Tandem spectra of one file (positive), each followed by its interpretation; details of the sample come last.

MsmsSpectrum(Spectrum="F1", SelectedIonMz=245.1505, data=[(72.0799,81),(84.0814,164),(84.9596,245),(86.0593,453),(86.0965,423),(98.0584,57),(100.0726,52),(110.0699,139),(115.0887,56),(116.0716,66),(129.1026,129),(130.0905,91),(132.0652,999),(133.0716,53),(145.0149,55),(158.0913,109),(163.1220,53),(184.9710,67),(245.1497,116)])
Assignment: Likely formula C11H20N2O4 ([M+H]+, ion C11H21N2O4+). Likely class: Carboxylic acids and derivatives. Estimated probability 0.83. Retention 0.9 min.
Chance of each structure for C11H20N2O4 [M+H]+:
  CC(C)CC(N)C(=O)N1CC(O)CC1C(=O)O: 0.07
  isoleucyl-hydroxyproline, CCC(C)C(N)C(=O)N1CC(O)CC1C(=O)O: 0.07
  other: 0.86
Peak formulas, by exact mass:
  72.0799: C4H10N+
  84.0814: C5H10N+
  86.0593: C4H8NO+
  86.0965: C5H12N+
  129.1026: C6H13N2O+
  132.0652: C5H10NO3+
  163.1220: C10H15N2+ (loss of CH6O4)
  245.1497: C11H21N2O4+ precursor

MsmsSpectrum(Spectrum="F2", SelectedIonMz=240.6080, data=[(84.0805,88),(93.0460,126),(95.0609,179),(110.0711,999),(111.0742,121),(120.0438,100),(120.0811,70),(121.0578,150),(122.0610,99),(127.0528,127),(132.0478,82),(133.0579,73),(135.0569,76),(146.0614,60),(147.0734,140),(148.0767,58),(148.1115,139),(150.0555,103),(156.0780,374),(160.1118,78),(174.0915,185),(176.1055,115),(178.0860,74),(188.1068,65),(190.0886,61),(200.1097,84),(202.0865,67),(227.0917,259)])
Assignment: No confident formula. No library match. Retention 1.7 min.

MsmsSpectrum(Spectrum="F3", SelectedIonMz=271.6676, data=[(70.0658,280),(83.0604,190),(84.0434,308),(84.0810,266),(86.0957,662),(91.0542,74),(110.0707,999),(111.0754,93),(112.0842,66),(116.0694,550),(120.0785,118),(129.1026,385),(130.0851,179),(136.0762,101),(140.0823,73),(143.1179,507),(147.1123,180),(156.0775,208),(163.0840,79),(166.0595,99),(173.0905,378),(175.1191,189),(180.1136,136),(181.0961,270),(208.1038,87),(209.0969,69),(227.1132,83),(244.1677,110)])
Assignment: Low-mass fragments fit 70.0658 C4H8N+. Possible markers: 70.0658 (proline immonium). No confident formula. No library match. Retention 2.8 min.

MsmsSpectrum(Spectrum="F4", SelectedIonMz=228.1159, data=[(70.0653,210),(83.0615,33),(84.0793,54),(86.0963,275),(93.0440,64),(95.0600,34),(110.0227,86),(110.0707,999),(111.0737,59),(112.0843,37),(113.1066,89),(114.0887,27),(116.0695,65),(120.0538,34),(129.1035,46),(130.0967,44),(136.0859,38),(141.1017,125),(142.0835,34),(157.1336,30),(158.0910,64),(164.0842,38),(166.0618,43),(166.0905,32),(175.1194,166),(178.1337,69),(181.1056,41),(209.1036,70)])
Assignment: Low-mass fragments fit 113.1066 C6H13N2+, 110.0707 C5H8N3+, 93.0440 C5H5N2+, 86.0963 C5H12N+, 70.0653 C4H8N+. Possible markers: 110.0707 (histidine immonium), 86.0963 (leucine or isoleucine immonium), 70.0653 (proline immonium). Formula candidates: C10H18N3OS+ 0.41. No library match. Retention 2.9 min.

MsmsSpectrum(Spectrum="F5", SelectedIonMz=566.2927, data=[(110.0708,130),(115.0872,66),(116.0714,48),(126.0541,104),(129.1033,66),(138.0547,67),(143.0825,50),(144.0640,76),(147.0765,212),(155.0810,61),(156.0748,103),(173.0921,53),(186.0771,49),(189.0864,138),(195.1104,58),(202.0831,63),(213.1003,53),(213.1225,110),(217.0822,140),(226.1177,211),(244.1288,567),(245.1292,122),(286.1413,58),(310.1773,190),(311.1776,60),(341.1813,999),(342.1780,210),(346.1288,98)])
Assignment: Tentative composition C25H40N7O8+. Estimated probability 0.56. Retention 2.9 min.
Chance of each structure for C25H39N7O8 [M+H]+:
  NC(=O)CCC(NC(=O)C1CCCN1C(=O)C1CCCN1C(=O)C(CCC(N)=O)NC(=O)C1CCCN1)C(=O)O (in silico): 0.12
  other: 0.88
Peak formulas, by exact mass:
  110.0708: C5H8N3+
  115.0872: C5H11N2O+
  126.0541: C6H8NO2+
  138.0547: C7H8NO2+
  147.0765: C5H11N2O3+
  155.0810: C7H11N2O2+
  173.0921: C7H13N2O3+
  186.0771: C9H8N5+
  189.0864: C7H13N2O4+
  202.0831: C8H8N7+
  213.1225: C10H17N2O3+
  226.1177: C10H16N3O3+
  244.1288: C10H18N3O4+
  286.1413: C13H16N7O+
  310.1773: C16H20N7+
  341.1813: C15H25N4O5+
  346.1288: C18H20NO6+

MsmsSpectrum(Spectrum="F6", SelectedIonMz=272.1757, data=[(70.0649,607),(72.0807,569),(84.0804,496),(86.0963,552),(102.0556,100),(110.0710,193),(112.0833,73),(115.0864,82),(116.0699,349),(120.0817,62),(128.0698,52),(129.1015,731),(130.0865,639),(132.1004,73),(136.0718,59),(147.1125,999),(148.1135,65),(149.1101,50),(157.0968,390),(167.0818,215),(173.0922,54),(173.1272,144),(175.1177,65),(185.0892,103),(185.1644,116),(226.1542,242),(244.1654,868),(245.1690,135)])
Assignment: Low-mass fragments fit 115.0864 C5H11N2O+, 110.0710 C5H8N3+, 86.0963 C5H12N+, 84.0804 C5H10N+, 72.0807 C4H10N+, 70.0649 C4H8N+. Possible markers: 110.0710 (histidine immonium), 86.0963 (leucine or isoleucine immonium), 84.0804 (lysine or pipecolate immonium). No confident formula. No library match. Retention 2.9 min.

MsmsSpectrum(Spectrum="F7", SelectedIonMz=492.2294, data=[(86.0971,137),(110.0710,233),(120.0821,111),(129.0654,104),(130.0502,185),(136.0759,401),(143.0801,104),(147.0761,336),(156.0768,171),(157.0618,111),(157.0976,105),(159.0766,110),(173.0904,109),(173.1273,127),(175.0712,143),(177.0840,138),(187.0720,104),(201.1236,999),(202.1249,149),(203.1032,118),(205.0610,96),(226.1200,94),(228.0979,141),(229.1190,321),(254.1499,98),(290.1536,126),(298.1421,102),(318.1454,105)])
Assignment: Low-mass fragments fit 159.0766 C6H11N2O3+, 147.0761 C5H11N2O3+, 136.0759 C8H10NO+, 130.0502 C5H8NO3+, 129.0654 C5H9N2O2+, 110.0710 C5H8N3+, 86.0971 C5H12N+. Possible markers: 136.0759 (tyrosine immonium), 110.0710 (histidine immonium). No confident formula. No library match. Retention 2.9 min.

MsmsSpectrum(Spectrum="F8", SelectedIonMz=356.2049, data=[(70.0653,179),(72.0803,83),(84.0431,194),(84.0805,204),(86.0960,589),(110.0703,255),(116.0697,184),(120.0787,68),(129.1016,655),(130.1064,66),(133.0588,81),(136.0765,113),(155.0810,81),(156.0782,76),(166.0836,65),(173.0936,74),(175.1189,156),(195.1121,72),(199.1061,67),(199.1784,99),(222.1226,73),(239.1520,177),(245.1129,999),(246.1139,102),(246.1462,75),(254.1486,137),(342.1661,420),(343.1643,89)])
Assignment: Low-mass fragments fit 116.0697 C5H10NO2+, 86.0960 C5H12N+, 84.0805 C5H10N+, 72.0803 C4H10N+, 70.0653 C4H8N+. Possible markers: 86.0960 (leucine or isoleucine immonium), 84.0805 (lysine or pipecolate immonium), 70.0653 (proline immonium). No confident formula. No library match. Retention 3.0 min.

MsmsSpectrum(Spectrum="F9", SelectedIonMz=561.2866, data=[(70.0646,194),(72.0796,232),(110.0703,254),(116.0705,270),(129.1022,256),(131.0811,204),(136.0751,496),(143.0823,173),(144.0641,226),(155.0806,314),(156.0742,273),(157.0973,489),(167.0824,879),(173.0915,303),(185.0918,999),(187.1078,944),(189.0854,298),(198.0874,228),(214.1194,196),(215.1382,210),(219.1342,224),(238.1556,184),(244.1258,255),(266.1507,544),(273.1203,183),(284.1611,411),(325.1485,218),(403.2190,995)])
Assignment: Likely formula C23H40N6O10 ([M+H]+, ion C23H41N6O10+). A better scan would help confirm this. Estimated probability 0.87. Retention 3.0 min.
Peak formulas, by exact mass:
  70.0646: C4H8N+
  110.0703: C5H8N3+
  116.0705: C5H10NO2+
  129.1022: C6H13N2O+
  131.0811: C5H11N2O2+
  136.0751: C8H10NO+
  143.0823: C6H11N2O2+
  155.0806: C7H11N2O2+
  157.0973: C7H13N2O2+
  173.0915: C7H13N2O3+
  185.0918: C8H13N2O3+
  187.1078: C8H15N2O3+
  198.0874: C8H12N3O3+
  215.1382: C10H19N2O3+
  238.1556: C12H20N3O2+
  244.1258: C5H18N5O6+
  325.1485: C13H25O9+
  403.2190: C17H31N4O7+

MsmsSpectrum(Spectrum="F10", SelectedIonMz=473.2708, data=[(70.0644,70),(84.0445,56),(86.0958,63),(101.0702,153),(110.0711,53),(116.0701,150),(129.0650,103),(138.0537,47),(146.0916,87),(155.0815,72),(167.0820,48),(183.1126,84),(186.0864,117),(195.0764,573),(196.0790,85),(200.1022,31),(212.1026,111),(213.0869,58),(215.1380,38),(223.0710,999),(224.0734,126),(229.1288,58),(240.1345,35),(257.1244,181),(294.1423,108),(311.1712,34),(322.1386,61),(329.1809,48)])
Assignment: Tentative composition C20H37N6O7+. A better scan would help confirm this. Estimated probability 0.69. Retention 3.1 min.
Peak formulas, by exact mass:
  70.0644: C4H8N+
  84.0445: C4H6NO+
  86.0958: C5H12N+
  101.0702: C4H9N2O+
  110.0711: C5H8N3+
  116.0701: C5H10NO2+
  129.0650: C5H9N2O2+
  146.0916: C5H12N3O2+
  155.0815: C7H11N2O2+
  167.0820: C8H11N2O2+
  183.1126: C9H15N2O2+
  186.0864: C7H12N3O3+
  195.0764: C9H11N2O3+
  212.1026: C9H14N3O3+
  213.0869: C9H13N2O4+
  223.0710: C10H11N2O4+
  229.1288: C9H17N4O3+
  257.1244: C10H17N4O4+
  329.1809: C14H25N4O5+

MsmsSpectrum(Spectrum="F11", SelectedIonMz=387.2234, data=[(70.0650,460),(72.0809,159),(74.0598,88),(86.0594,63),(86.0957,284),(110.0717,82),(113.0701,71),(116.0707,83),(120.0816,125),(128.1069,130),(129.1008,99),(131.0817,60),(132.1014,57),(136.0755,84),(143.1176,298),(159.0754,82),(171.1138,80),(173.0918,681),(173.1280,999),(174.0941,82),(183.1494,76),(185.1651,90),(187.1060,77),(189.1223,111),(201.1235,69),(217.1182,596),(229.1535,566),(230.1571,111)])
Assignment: Tentative composition C17H31N4O6+. Estimated probability 0.84. Retention 3.2 min.
Peak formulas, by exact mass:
  70.0650: C4H8N+
  72.0809: C4H10N+
  74.0598: C3H8NO+
  86.0594: C4H8NO+
  86.0957: C5H12N+
  110.0717: C5H8N3+
  113.0701: C5H9N2O+
  116.0707: C5H10NO2+
  120.0816: C8H10N+
  128.1069: C7H14NO+
  131.0817: C5H11N2O2+
  132.1014: C6H14NO2+
  136.0755: C8H10NO+
  143.1176: C7H15N2O+
  159.0754: C6H11N2O3+
  173.0918: C7H13N2O3+
  173.1280: C8H17N2O2+
  183.1494: C10H19N2O+
  185.1651: C10H21N2O+
  189.1223: C8H17N2O3+
  201.1235: C9H17N2O3+
  217.1182: C9H17N2O4+
  229.1535: C11H21N2O3+

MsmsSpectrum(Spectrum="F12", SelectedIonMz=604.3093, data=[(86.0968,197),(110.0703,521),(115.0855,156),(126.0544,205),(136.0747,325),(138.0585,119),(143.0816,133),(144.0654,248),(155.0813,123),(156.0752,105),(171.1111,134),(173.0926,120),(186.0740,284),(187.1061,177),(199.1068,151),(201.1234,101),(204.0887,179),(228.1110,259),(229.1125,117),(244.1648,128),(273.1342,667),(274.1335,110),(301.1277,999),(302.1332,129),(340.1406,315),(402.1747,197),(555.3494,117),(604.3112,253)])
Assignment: Low-mass fragments fit 155.0813 C7H11N2O2+, 144.0654 C6H10NO3+, 143.0816 C6H11N2O2+, 86.0968 C5H12N+. Possible markers: 86.0968 (leucine or isoleucine immonium). No confident formula. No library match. Retention 3.2 min.

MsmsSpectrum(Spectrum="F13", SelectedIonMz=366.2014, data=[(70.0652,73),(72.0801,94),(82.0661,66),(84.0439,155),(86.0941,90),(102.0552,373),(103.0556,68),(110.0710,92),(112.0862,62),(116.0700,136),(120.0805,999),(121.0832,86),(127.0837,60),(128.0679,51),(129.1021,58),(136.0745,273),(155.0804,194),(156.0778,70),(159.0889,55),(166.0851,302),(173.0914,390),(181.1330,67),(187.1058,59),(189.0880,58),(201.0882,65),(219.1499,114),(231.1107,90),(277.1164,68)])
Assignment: Likely formula C18H27N3O5 ([M+H]+, ion C18H28N3O5+). Estimated probability 0.76. Retention 3.2 min.
Chance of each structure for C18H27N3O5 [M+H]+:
  Val-Thr-Phe, CC(C)C(N)C(=O)NC(C(=O)NC(Cc1ccccc1)C(=O)O)C(C)O: 0.08
  Leu-Ser-Phe, CC(C)CC(N)C(=O)NC(CO)C(=O)NC(Cc1ccccc1)C(=O)O: 0.06
  Val-Phe-Thr, CC(C)C(N)C(=O)NC(Cc1ccccc1)C(=O)NC(C(=O)O)C(C)O: 0.03
  other: 0.83
Peak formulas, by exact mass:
  70.0652: C4H8N+
  72.0801: C4H10N+
  84.0439: C4H6NO+
  102.0552: C4H8NO2+
  110.0710: C5H8N3+
  112.0862: C5H10N3+
  116.0700: C5H10NO2+
  120.0805: C8H10N+
  129.1021: C6H13N2O+
  155.0804: C7H11N2O2+
  166.0851: C9H12NO2+
  173.0914: C7H13N2O3+
  181.1330: C10H17N2O+
  219.1499: C13H19N2O+

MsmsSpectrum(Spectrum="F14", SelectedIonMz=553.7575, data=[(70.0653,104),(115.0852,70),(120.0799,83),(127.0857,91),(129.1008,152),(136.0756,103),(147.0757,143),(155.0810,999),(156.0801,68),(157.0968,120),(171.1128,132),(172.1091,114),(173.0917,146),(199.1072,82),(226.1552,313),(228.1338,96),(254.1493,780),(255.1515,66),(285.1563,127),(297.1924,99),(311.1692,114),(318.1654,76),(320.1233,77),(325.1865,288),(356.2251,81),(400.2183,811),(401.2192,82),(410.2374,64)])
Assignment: Low-mass fragments fit 173.0917 C7H13N2O3+, 171.1128 C8H15N2O2+, 157.0968 C7H13N2O2+, 156.0801 C11H10N+, 147.0757 C5H11N2O3+, 136.0756 C8H10NO+, 120.0799 C8H10N+, 70.0653 C4H8N+. No confident formula. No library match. Retention 3.3 min.

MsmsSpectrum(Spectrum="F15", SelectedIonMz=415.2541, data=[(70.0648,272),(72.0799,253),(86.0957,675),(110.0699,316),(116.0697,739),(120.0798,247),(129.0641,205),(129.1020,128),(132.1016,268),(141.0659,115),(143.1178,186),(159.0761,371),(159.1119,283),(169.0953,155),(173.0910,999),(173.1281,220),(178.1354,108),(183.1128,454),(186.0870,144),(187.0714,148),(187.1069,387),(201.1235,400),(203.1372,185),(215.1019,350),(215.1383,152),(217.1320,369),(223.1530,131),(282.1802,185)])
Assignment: Likely formula C19H34N4O6 ([M+H]+, ion C19H35N4O6+). A better scan would help confirm this. Estimated probability 0.90. Retention 3.3 min.
Chance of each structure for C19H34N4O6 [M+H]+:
  CC(C)CC(N)C(=O)NC(CO)C(=O)NC(C(=O)N1CCCC1C(=O)O)C(C)C (in silico): 0.07
  CCC(C)C(N)C(=O)NC(CO)C(=O)NC(C(=O)N1CCCC1C(=O)O)C(C)C (in silico): 0.04
  other: 0.89
Peak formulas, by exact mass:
  70.0648: C4H8N+
  72.0799: C4H10N+
  86.0957: C5H12N+
  116.0697: C5H10NO2+
  120.0798: C8H10N+
  129.1020: C6H13N2O+
  132.1016: C6H14NO2+
  141.0659: C6H9N2O2+
  143.1178: C7H15N2O+
  159.0761: C6H11N2O3+
  159.1119: C7H15N2O2+
  173.0910: C7H13N2O3+
  173.1281: C8H17N2O2+
  178.1354: C12H18O+•
  183.1128: C9H15N2O2+
  186.0870: C7H12N3O3+
  187.0714: C7H11N2O4+
  187.1069: C8H15N2O3+
  201.1235: C9H17N2O3+
  215.1019: C9H15N2O4+
  215.1383: C10H19N2O3+
  223.1530: C10H23O5+
  282.1802: C14H24N3O3+

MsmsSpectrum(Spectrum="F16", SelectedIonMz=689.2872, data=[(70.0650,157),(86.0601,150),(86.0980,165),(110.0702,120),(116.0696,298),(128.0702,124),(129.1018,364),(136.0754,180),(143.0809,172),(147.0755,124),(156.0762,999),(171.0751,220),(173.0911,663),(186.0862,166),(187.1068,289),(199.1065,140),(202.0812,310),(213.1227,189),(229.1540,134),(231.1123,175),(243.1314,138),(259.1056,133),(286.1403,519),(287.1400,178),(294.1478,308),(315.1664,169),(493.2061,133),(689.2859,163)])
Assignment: Low-mass fragments fit 173.0911 C7H13N2O3+, 156.0762 C6H10N3O2+, 147.0755 C5H11N2O3+, 143.0809 C6H11N2O2+, 136.0754 C8H10NO+, 116.0696 C5H10NO2+, 86.0601 C4H8NO+, 70.0650 C4H8N+. Possible markers: 136.0754 (tyrosine immonium), 70.0650 (proline immonium). No confident formula. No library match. Retention 3.3 min.

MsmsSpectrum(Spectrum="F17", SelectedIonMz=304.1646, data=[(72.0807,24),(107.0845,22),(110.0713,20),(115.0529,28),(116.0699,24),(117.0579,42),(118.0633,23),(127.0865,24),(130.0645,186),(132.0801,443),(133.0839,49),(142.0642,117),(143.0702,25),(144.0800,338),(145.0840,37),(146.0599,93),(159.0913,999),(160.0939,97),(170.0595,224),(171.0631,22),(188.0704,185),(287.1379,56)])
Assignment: [M+H]+ of C16H21N3O3; probably tryptophylvaline, CC(C)C(NC(=O)C(N)Cc1c[nH]c2ccccc12)C(=O)O or a near isomer. Likely class: Carboxylic acids and derivatives. Estimated probability 0.72. Retention 3.4 min.
Chance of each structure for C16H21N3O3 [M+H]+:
  tryptophylvaline, CC(C)C(NC(=O)C(N)Cc1c[nH]c2ccccc12)C(=O)O: 0.72
  other: 0.28
Peak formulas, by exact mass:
  130.0645: C9H8N+
  132.0801: C9H10N+
  142.0642: C10H8N+
  144.0800: C10H10N+
  146.0599: C9H8NO+
  159.0913: C10H11N2+
  170.0595: C11H8NO+
  188.0704: C11H10NO2+
  287.1379: C16H19N2O3+ (loss of NH3)

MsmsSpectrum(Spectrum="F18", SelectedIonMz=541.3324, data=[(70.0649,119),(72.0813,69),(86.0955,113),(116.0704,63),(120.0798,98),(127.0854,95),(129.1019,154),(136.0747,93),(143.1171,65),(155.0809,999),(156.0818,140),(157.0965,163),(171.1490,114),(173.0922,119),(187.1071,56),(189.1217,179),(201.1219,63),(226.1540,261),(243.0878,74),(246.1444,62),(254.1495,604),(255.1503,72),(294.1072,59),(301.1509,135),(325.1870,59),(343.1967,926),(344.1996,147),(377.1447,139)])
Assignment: Likely formula C25H44N6O7 ([M+H]+, ion C25H45N6O7+). Estimated probability 0.73. Retention 3.4 min.
Peak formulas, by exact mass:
  70.0649: C4H8N+
  72.0813: C4H10N+
  86.0955: C5H12N+
  116.0704: C5H10NO2+
  120.0798: C8H10N+
  129.1019: C6H13N2O+
  136.0747: C8H10NO+
  143.1171: C7H15N2O+
  155.0809: C7H11N2O2+
  157.0965: C7H13N2O2+
  171.1490: C9H19N2O+
  173.0922: C7H13N2O3+
  187.1071: C8H15N2O3+
  226.1540: C11H20N3O2+
  243.0878: C12H11N4O2+
  246.1444: C10H20N3O4+
  254.1495: C12H20N3O3+
  294.1072: C13H16N3O5+
  301.1509: C12H21N4O5+
  325.1870: C15H25N4O4+
  343.1967: C15H27N4O5+

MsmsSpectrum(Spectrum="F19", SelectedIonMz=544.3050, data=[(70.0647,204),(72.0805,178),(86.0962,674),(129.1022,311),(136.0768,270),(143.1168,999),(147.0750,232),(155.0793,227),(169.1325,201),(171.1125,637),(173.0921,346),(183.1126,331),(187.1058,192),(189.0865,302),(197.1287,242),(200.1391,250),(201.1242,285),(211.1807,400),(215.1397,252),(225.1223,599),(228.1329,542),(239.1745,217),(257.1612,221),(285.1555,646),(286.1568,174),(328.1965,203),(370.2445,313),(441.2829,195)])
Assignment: Low-mass fragments fit 129.1022 C6H13N2O+, 86.0962 C5H12N+, 72.0805 C4H10N+, 70.0647 C4H8N+. Possible markers: 86.0962 (leucine or isoleucine immonium), 70.0647 (proline immonium). No confident formula. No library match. Retention 3.4 min.

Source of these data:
Source: Acinonyx jubatus
Mass spectrometer: maXis
Treatment: diet change to new meat diet
Health: healthy
Material: feces
Method: C18 positive ESI maXis
Time: Pre-transition
Data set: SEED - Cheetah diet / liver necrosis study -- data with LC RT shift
